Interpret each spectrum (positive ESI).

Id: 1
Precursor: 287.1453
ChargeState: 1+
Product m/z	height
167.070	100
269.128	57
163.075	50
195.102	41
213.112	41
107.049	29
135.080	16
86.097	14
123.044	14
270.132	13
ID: Low-mass fragments fit 135.080 C9H11O+, 107.049 C7H7O+, 86.097 C5H12N+. RT 2.1 min.

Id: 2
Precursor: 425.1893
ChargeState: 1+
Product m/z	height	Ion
341.149	100	C19H21N2O4+ (loss of CH8O4)
389.170	96	C20H25N2O6+ (loss of 2 H2O)
150.077	63
116.071	52	C5H10NO2+
86.097	43	C5H12N+
264.127	41	C17H16N2O+•
120.081	36	C8H10N+
390.174	28
263.139	28	C14H19N2O3+
198.091	24	C13H12NO+
ID: Ion C20H29N2O8+, likely [M+H]+ of C20H28N2O8; structure open. Class: Carboxylic acids and derivatives. RT 2.0 min.
Chance of each structure for C20H28N2O8 [M+H]+: 0.12 O=C(CNC(Cc1ccccc1)C(=O)N1CCCC1C(=O)O)C(O)C(O)C(O)CO (in silico); 0.04 O=C(O)C1CCCN1C(=O)C(Cc1ccccc1)NCC1(O)OC(CO)C(O)C1O (in silico); 0.84 none of these

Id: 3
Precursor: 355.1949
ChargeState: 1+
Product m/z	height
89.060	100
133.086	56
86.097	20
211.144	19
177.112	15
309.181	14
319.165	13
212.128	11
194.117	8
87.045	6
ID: Low-mass fragments fit 89.060 C4H9O2+, 87.045 C4H7O2+, 86.097 C5H12N+. Possible markers: 89.060 (polyethylene glycol unit), 86.097 (leucine or isoleucine immonium). RT 2.2 min.

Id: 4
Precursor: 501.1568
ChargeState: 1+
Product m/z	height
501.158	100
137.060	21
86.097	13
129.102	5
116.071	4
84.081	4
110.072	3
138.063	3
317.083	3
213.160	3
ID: Low-mass fragments fit 129.102 C6H13N2O+, 116.071 C5H10NO2+, 86.097 C5H12N+, 84.081 C5H10N+. Possible markers: 86.097 (leucine or isoleucine immonium), 84.081 (lysine or pipecolate immonium). RT 1.8 min.

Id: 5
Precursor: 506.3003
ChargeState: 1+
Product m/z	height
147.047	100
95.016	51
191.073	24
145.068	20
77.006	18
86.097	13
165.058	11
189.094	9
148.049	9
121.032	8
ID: Low-mass fragments fit 86.097 C5H12N+. RT 2.5 min.

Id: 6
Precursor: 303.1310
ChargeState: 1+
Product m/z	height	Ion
137.060	100	C8H9O2+
285.123	53	C16H17N2O3+ (loss of H2O)
195.092	40	C13H11N2+
303.135	39	precursor
143.118	17
86.097	15	C5H12N+
286.126	12
138.063	10
151.039	9	C8H7O3+
185.116	6
ID: Best ion formula, uncertain: C16H19N2O4+. RT 1.8 min.

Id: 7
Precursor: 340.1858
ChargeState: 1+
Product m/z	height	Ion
116.071	100	C5H10NO2+
86.097	20	C5H12N+
197.128	19	C10H17N2O2+
181.097	7	C9H13N2O2+
84.045	7	C4H6NO+
117.074	6
132.102	6	C6H14NO2+
129.067	6
209.092	5	C10H13N2O3+
229.154	5	C11H21N2O3+
ID: Tentatively CCC(C)C(NC(=O)C1CCC(=O)N1)C(=O)N1CCCC1C(=O)O or a related isomer (C16H25N3O5, [M+H]+). RT 2.3 min.
Chance of each structure for C16H25N3O5 [M+H]+: 0.56 CCC(C)C(NC(=O)C1CCC(=O)N1)C(=O)N1CCCC1C(=O)O; 0.11 CC(C)CC(NC(=O)C1CCC(=O)N1)C(=O)N1CCCC1C(=O)O; 0.33 none of these

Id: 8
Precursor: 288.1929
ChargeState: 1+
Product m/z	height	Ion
271.165	100	C13H23N2O4+ (loss of NH3)
225.160	87	C12H21N2O2+ (loss of CH5NO2)
129.102	60	C6H13N2O+
86.097	36	C5H12N+
123.044	33	C7H7O2+
113.071	33	C5H9N2O+
135.044	27	C8H7O2+
143.118	27	C7H15N2O+
139.039	25	C7H7O3+
127.039	20	C6H7O3+
ID: Ion C13H26N3O4+, likely [M+H]+ of C13H25N3O4; structure open. Class: Carboxylic acids and derivatives. RT 1.7 min.
Chance of each structure for C13H25N3O4 [M+H]+: 0.10 Citrulline-C7:0, CCCCCCC(=O)NC(CCCNC(N)=O)C(=O)O (in silico); 0.90 none of these

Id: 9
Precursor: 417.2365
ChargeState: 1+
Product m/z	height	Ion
86.097	100	C5H12N+
129.102	82	C6H13N2O+
229.155	48	C11H21N2O3+
84.081	33	C5H10N+
143.118	27	C7H15N2O+
247.129	23	C10H19N2O5+
148.060	19	C5H10NO4+
116.072	19
187.108	18	C8H15N2O3+
171.113	18	C8H15N2O2+
ID: Best ion formula, uncertain: C18H33N4O7+. RT 1.6 min.

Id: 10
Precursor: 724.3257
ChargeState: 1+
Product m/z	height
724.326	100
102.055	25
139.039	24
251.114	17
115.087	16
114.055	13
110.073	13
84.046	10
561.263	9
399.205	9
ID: Low-mass fragments fit 139.039 C7H7O3+, 115.087 C5H11N2O+, 114.055 C5H8NO2+, 102.055 C4H8NO2+. RT 1.5 min.

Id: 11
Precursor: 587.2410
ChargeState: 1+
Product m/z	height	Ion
341.149	100
116.071	39	C5H10NO2+
86.097	36	C5H12N+
263.139	36	C14H19N2O3+
551.223	34	C26H35N2O11+ (loss of 2 H2O)
389.171	28	C20H25N2O6+
198.091	21	C13H12NO+
228.134	20
342.159	20	C19H22N2O4+•
120.081	17	C8H10N+
ID: Best ion formula, uncertain: C26H39N2O13+. RT 2.0 min.

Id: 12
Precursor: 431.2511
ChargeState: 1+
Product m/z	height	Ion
86.097	100	C5H12N+
127.039	26	C6H7O3+
185.128	22	C9H17N2O2+
157.134	20	C8H17N2O+
247.129	18	C10H19N2O5+
269.186	11	C14H25N2O3+
87.100	6
84.081	5	C5H10N+
129.102	5	C6H13N2O+
173.128	5	C8H17N2O2+
ID: Ion C19H35N4O7+, likely [M+H]+ of C19H34N4O7; structure open. Class: Polypeptides. RT 1.9 min.

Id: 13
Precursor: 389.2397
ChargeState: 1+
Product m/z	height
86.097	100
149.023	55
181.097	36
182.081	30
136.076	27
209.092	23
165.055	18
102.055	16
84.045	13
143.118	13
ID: Low-mass fragments fit 143.118 C7H15N2O+, 136.076 C8H10NO+, 102.055 C4H8NO2+, 86.097 C5H12N+, 84.045 C4H6NO+. Possible markers: 136.076 (tyrosine immonium), 86.097 (leucine or isoleucine immonium). RT 1.8 min.

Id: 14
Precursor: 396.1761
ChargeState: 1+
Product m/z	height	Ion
251.102	100	C12H15N2O4+
136.076	48	C8H10NO+
127.039	35	C6H7O3+
103.039	25	C4H7O3+
85.029	22	C4H5O2+
252.106	17
145.050	16	C6H9O4+
86.097	15	C5H12N+
279.097	11	C13H15N2O5+
120.081	11	C8H10N+
ID: Tentatively Asp-Tyr-Val, CC(C)C(NC(=O)C(Cc1ccc(O)cc1)NC(=O)C(N)CC(=O)O)C(=O)O or a related isomer (C18H25N3O7, [M+H]+). RT 1.6 min.
Chance of each structure for C18H25N3O7 [M+H]+: 0.58 Asp-Tyr-Val, CC(C)C(NC(=O)C(Cc1ccc(O)cc1)NC(=O)C(N)CC(=O)O)C(=O)O; 0.04 Tyr-Asp-Val, CC(C)C(NC(=O)C(CC(=O)O)NC(=O)C(N)Cc1ccc(O)cc1)C(=O)O; 0.38 none of these

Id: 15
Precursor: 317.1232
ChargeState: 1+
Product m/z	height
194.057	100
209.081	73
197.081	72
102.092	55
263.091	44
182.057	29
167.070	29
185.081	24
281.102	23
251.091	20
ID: Mass differences fit 2 H2O to 281.102, 3 H2O to 263.091, C5H8O4 to 185.081. Low-mass fragments fit 102.092 C5H12NO+. RT 1.8 min.

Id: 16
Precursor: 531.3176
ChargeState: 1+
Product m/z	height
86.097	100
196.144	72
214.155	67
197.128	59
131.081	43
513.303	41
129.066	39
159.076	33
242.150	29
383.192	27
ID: Ranked ion formulas (unconfirmed): C28H43N4O6+ 0.53. The first would be C28H42N4O6 as [M+H]+. Assuming C28H43N4O6+: main product ions: 383.192 C17H27N4O6+, 242.150 C11H20N3O3+, 214.155 C10H20N3O2+, 197.128 C10H17N2O2+, 196.144 C10H18N3O+, 159.076 C6H11N2O3+, 131.081 C5H11N2O2+, 129.066 C5H9N2O2+, 86.097 C5H12N+. RT 2.2 min.

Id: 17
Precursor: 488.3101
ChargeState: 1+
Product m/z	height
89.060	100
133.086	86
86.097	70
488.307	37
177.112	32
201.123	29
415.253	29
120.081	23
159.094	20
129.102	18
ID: Low-mass fragments fit 129.102 C6H13N2O+, 120.081 C8H10N+, 89.060 C4H9O2+, 86.097 C5H12N+. Possible markers: 120.081 (phenylalanine immonium), 89.060 (polyethylene glycol unit), 86.097 (leucine or isoleucine immonium). RT 2.5 min.

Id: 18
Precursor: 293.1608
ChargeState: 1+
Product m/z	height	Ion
147.044	100	C9H7O2+
120.081	90	C8H10N+
293.161	61	precursor
166.086	61	C9H12NO2+
275.150	23	C14H19N4O2+ (loss of H2O)
84.045	17	C4H6NO+
148.047	12
129.113	11	C5H13N4+
112.087	10	C5H10N3+
186.091	8	C12H12NO+
ID: Ion C14H21N4O3+, likely [M+H]+ of C14H20N4O3; structure open. RT 1.6 min.
Chance of each structure for C14H20N4O3 [M+H]+: 0.44 N=C(N)NCC(O)CCNC(=O)C=Cc1ccc(O)cc1; 0.09 NC(N)=NCCC(O)CNC(=O)C=Cc1ccc(O)cc1; 0.47 none of these

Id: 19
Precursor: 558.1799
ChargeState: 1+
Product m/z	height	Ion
181.049	100	C9H9O4+
86.097	17
182.053	12
157.134	11
185.128	9
325.091	8	C15H17O8+
199.060	8	C9H11O5+
343.102	5	C15H19O9+
355.234	4
129.102	4
ID: Tentatively COc1cc(C(=O)OCC2OC(OC(=O)c3cc(OC)c(O)c(OC)c3)C(O)C(O)C2O)cc(OC)c1O or a related isomer (C24H28O14, [M+NH4]+). RT 2.4 min.
Chance of each structure for C24H28O14 [M+NH4]+: 0.30 COc1cc(C(=O)OCC2OC(Oc3c(OC)cc(C(=O)O)cc3OC)C(O)C(O)C2O)cc(OC)c1O; 0.30 COc1cc(C(=O)OCC2OC(OC(=O)c3cc(OC)c(O)c(OC)c3)C(O)C(O)C2O)cc(OC)c1O; 0.40 none of these

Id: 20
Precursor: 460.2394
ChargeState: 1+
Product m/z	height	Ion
86.097	100	C5H12N+
258.108	82	C10H16N3O5+
143.082	67	C6H11N2O2+
115.087	41	C5H11N2O+
265.143	41	C15H21O4+
132.102	40	C6H14NO2+
159.079	40	C9H9N3+•
187.071	37	C7H11N2O4+
84.045	36	C4H6NO+
203.139	24	C9H19N2O3+
ID: Best ion formula, uncertain: C19H34N5O8+. This spectrum alone may not be enough to confirm it. RT 1.5 min.

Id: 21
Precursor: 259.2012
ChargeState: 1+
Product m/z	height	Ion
156.138	100	C9H18NO+
86.097	16	C5H12N+
188.070	15
157.142	11
170.060	8
132.102	8	C6H14NO2+
146.045	8
145.076	4
99.081	3
100.040	3
ID: Best ion formula, uncertain: C13H27N2O3+. RT 1.8 min.
Chance of each structure for C13H26N2O3 [M+H]+: 0.44 2-[3-(hexanoylamino)propyl-dimethylazaniumyl]acetate, CCCCCC(=O)NCCC[N+](C)(C)CC(=O)[O-]; 0.56 none of these

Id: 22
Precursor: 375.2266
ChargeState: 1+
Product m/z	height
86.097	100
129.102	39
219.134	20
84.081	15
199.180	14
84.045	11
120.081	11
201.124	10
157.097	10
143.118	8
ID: Low-mass fragments fit 157.097 C7H13N2O2+, 129.102 C6H13N2O+, 120.081 C8H10N+, 86.097 C5H12N+, 84.081 C5H10N+, 84.045 C4H6NO+. Possible markers: 86.097 (leucine or isoleucine immonium). Ranked ion formulas (unconfirmed): C21H31N2O4+ 0.09. RT 1.5 min.

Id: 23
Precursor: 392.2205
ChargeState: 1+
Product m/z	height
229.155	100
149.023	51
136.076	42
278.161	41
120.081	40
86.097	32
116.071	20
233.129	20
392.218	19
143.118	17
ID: Low-mass fragments fit 143.118 C7H15N2O+, 136.076 C8H10NO+, 120.081 C8H10N+, 116.071 C5H10NO2+, 86.097 C5H12N+. Possible markers: 136.076 (tyrosine immonium), 120.081 (phenylalanine immonium), 86.097 (leucine or isoleucine immonium). RT 2.2 min.

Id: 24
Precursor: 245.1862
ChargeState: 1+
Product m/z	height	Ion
86.097	100	C5H12N+
211.133	16
99.044	15	C5H7O2+
153.091	11	C9H13O2+ (loss of C3H12N2O)
95.050	10	C6H7O+
169.122	9	C10H17O2+ (loss of C2H8N2O)
87.100	7
132.102	7	C6H14NO2+
245.186	6	precursor
151.112	6	C10H15O+ (loss of C2H10N2O2)
ID: Tentatively Leucylleucine, CC(C)CC(N)C(=O)NC(CC(C)C)C(=O)O or a related isomer (C12H24N2O3, [M+H]+). Class: Carboxylic acids and derivatives. RT 2.0 min.
Chance of each structure for C12H24N2O3 [M+H]+: 0.06 H-Leu-Ile-OH, CCC(C)C(NC(=O)C(N)CC(C)C)C(=O)O; 0.05 Leucylleucine, CC(C)CC(N)C(=O)NC(CC(C)C)C(=O)O; 0.89 none of these

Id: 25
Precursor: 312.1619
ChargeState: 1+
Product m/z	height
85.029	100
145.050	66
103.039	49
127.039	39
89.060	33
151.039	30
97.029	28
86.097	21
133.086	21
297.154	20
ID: Low-mass fragments fit 127.039 C6H7O3+, 103.039 C4H7O3+, 97.029 C5H5O2+, 89.060 C4H9O2+, 86.097 C5H12N+, 85.029 C4H5O2+. Possible markers: 89.060 (polyethylene glycol unit), 86.097 (leucine or isoleucine immonium). RT 1.7 min.

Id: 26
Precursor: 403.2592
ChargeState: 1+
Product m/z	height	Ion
86.097	100	C5H12N+
189.123	34	C8H17N2O3+
187.144	27	C9H19N2O2+
84.045	25	C4H6NO+
120.081	24	C8H10N+
129.066	22	C5H9N2O2+
215.139	21	C10H19N2O3+
166.086	18	C9H12NO2+
84.081	13	C5H10N+
197.129	13	C10H17N2O2+
ID: Best ion formula, uncertain: C23H35N2O4+. RT 2.1 min.

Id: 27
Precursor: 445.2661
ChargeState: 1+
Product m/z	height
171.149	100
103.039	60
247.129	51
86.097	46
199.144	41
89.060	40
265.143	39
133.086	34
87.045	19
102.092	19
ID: Low-mass fragments fit 103.039 C4H7O3+, 102.092 C5H12NO+, 89.060 C4H9O2+, 87.045 C4H7O2+, 86.097 C5H12N+. Possible markers: 89.060 (polyethylene glycol unit), 86.097 (leucine or isoleucine immonium). RT 2.2 min.

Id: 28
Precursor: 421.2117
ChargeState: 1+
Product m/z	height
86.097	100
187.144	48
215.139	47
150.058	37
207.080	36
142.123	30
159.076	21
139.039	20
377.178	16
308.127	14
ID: Low-mass fragments fit 159.076 C6H11N2O3+, 142.123 C8H16NO+, 86.097 C5H12N+. Possible markers: 86.097 (leucine or isoleucine immonium). Ranked ion formulas (unconfirmed): C17H33N4O6S+ 0.39. RT 1.7 min.

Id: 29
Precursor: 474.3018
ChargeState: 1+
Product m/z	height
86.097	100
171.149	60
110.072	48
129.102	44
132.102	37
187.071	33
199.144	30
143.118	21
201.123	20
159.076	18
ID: Low-mass fragments fit 159.076 C6H11N2O3+, 132.102 C6H14NO2+, 129.102 C6H13N2O+, 86.097 C5H12N+. Possible markers: 86.097 (leucine or isoleucine immonium). RT 2.0 min.

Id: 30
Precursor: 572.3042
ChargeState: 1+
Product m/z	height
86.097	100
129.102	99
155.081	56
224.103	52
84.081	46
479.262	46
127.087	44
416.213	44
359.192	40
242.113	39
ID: Low-mass fragments fit 129.102 C6H13N2O+, 127.087 C6H11N2O+, 86.097 C5H12N+, 84.081 C5H10N+. Possible markers: 86.097 (leucine or isoleucine immonium), 84.081 (lysine or pipecolate immonium). RT 1.8 min.

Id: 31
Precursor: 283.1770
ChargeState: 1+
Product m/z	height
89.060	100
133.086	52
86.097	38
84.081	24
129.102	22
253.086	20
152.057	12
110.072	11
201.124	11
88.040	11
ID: Low-mass fragments fit 129.102 C6H13N2O+, 89.060 C4H9O2+, 88.040 C3H6NO2+, 86.097 C5H12N+, 84.081 C5H10N+. Possible markers: 89.060 (polyethylene glycol unit), 86.097 (leucine or isoleucine immonium), 84.081 (lysine or pipecolate immonium). Ranked ion formulas (unconfirmed): C13H23N4O3+ 0.10. RT 1.7 min.

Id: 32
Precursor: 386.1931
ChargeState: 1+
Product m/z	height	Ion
254.150	100	C12H20N3O3+
86.097	23	C5H12N+
255.153	18
236.139	10	C12H18N3O2+
89.060	8	C4H9O2+
116.071	7	C5H10NO2+
129.102	7	C6H13N2O+
136.050	7	C6H6N3O+
133.086	6
112.051	4
ID: Ion C17H28N3O7+, likely [M+H]+ of C17H27N3O7; structure open. RT 2.2 min.

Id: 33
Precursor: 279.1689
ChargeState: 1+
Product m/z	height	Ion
120.081	100	C8H10N+
86.097	75	C5H12N+
89.060	14
279.167	12
166.086	12	C9H12NO2+
121.084	11
225.091	6
136.062	5
87.100	5
211.075	4
ID: Tentatively H-Phe-Leu-OH, CC(C)CC(NC(=O)C(N)Cc1ccccc1)C(=O)O or a related isomer (C15H22N2O3, [M+H]+). Class: Carboxylic acids and derivatives. RT 2.3 min.

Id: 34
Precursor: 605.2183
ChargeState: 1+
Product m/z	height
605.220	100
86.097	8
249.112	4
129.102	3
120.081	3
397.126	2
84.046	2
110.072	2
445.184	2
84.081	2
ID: Low-mass fragments fit 129.102 C6H13N2O+, 120.081 C8H10N+, 86.097 C5H12N+, 84.081 C5H10N+. Possible markers: 120.081 (phenylalanine immonium), 86.097 (leucine or isoleucine immonium), 84.081 (lysine or pipecolate immonium). RT 2.4 min.

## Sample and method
Source given for the study: environmental samples
Acquired on: Q-Exactive
Preparation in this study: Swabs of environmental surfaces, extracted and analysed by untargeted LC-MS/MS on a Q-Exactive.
Setting: human habitat
Material: environmental swab
Title: MS Human Habitat Group 2
